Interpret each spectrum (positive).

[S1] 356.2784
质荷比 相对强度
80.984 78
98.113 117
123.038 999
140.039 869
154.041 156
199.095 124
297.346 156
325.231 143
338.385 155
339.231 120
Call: Tentative composition C20H38NO4+. A better scan would help confirm this. Some main peaks are unassigned, so the spectrum may be mixed. It comes off at 11.2 min.

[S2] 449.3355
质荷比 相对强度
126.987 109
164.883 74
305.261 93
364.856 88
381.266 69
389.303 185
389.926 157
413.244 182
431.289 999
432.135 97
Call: Tentative composition C26H45N2O4+. A better scan would help confirm this. Some main peaks are unassigned, so the spectrum may be mixed. It comes off at 11.2 min.

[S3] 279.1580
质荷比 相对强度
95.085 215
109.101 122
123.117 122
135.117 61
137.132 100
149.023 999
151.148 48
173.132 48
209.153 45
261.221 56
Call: Likely formula C16H22O4 ([M+H]+, ion C16H23O4+). It comes off at 10.4 min.
Peaks:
  95.085 C7H11+ (loss of C9H12O4)
  109.101 C8H13+ (loss of C8H10O4)
  123.117 C9H15+ (loss of C7H8O4)
  135.117 C10H15+ (loss of C6H8O4)
  137.132 C10H17+ (loss of C6H6O4)
  149.023 C8H5O3+ (loss of C8H18O)
  151.148 C11H19+ (loss of C5H4O4)
  173.132 C13H17+ (loss of C3H6O4)
  209.153 C13H21O2+ (loss of C3H2O2)
Chance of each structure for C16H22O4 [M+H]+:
  Dibutyl phthalate, CCCCOC(=O)c1ccccc1C(=O)OCCCC (30%)
  Diisobutyl phthalate, CC(C)COC(=O)c1ccccc1C(=O)OCC(C)C (7%)
  MEHP, CCCCC(CC)COC(=O)c1ccccc1C(=O)O (5%)
  other (58%)

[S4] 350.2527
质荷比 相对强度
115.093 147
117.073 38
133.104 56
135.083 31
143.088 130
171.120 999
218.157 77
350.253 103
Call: Ranked ion formulas (unconfirmed): C18H40NOS2+ (81% of fragment height). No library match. It comes off at 10.7 min.

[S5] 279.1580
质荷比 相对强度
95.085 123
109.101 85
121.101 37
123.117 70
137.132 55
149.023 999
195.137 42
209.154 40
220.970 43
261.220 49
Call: Likely formula C16H22O4 ([M+H]+, ion C16H23O4+). It comes off at 10.0 min.
Peaks:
  95.085 C7H11+ (loss of C9H12O4)
  109.101 C8H13+ (loss of C8H10O4)
  123.117 C9H15+ (loss of C7H8O4)
  137.132 C10H17+ (loss of C6H6O4)
  149.023 C8H5O3+ (loss of C8H18O)
  195.137 C12H19O2+ (loss of C4H4O2)
  209.154 C13H21O2+ (loss of C3H2O2)
Chance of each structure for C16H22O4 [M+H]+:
  Dibutyl phthalate, CCCCOC(=O)c1ccccc1C(=O)OCCCC (30%)
  Diisobutyl phthalate, CC(C)COC(=O)c1ccccc1C(=O)OCC(C)C (7%)
  MEHP, CCCCC(CC)COC(=O)c1ccccc1C(=O)O (5%)
  other (58%)

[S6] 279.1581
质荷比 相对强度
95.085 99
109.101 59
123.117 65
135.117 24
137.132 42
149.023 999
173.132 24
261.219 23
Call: Tentatively Dibutyl phthalate, CCCCOC(=O)c1ccccc1C(=O)OCCCC or a related isomer (C16H22O4, [M+H]+). Likely class: Benzene and substituted derivatives. It comes off at 10.7 min.
Peaks:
  95.085 C7H11+ (loss of C9H12O4)
  109.101 C8H13+ (loss of C8H10O4)
  123.117 C9H15+ (loss of C7H8O4)
  137.132 C10H17+ (loss of C6H6O4)
  149.023 C8H5O3+ (loss of C8H18O)
Chance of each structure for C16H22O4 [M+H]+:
  Dibutyl phthalate, CCCCOC(=O)c1ccccc1C(=O)OCCCC (51%)
  Diisobutyl phthalate, CC(C)COC(=O)c1ccccc1C(=O)OCC(C)C (7%)
  MEHP, CCCCC(CC)COC(=O)c1ccccc1C(=O)O (5%)
  other (37%)

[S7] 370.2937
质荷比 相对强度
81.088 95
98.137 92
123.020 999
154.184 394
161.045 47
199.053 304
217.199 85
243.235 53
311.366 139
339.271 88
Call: Tentative composition C21H40NO4+. Some main peaks are unassigned, so the spectrum may be mixed. It comes off at 11.2 min.

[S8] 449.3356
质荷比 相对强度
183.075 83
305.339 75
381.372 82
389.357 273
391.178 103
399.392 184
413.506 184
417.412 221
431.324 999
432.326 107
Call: Tentative composition C26H45N2O4+. It comes off at 10.9 min.

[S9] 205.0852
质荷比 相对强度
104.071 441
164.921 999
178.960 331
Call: Reads as inorganic or metal-containing ion. A better scan would help confirm this. It comes off at 10.1 min.

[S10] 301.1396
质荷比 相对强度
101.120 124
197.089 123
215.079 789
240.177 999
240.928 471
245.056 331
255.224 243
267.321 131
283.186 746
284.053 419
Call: Tentative composition C16H22NaO4+. A better scan would help confirm this. It comes off at 10.8 min.

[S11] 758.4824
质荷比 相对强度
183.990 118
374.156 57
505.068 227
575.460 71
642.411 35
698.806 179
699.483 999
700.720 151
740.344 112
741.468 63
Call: Tentative composition C44H64N5O6+. Another ion of the same compound would help confirm this. It comes off at 10.5 min.
Peaks:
  699.483 C43H63N4O4+ (loss of CHNO2)

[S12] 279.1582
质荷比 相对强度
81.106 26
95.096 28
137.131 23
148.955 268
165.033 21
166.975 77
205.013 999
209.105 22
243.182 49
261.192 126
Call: Composition C16H23O4+; not identified further. A better scan would help confirm this. Some main peaks are unassigned, so the spectrum may be mixed. It comes off at 11.1 min.

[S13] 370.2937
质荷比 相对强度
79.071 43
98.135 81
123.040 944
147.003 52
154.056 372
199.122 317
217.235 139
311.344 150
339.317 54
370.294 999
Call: Tentative composition C21H40NO4+. It comes off at 10.0 min.

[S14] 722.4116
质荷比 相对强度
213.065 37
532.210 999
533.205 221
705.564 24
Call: Tentative composition C42H57N3NaO6+. A better scan would help confirm this. Some main peaks are unassigned, so the spectrum may be mixed. It comes off at 10.5 min.

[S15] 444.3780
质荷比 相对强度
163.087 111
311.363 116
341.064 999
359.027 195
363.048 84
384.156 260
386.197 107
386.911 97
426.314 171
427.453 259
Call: Reads as siloxane background ion. A better scan would help confirm this. It comes off at 10.1 min.

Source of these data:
Organism: Homo sapiens
MS platform: LTQ Velos ETD
Sample: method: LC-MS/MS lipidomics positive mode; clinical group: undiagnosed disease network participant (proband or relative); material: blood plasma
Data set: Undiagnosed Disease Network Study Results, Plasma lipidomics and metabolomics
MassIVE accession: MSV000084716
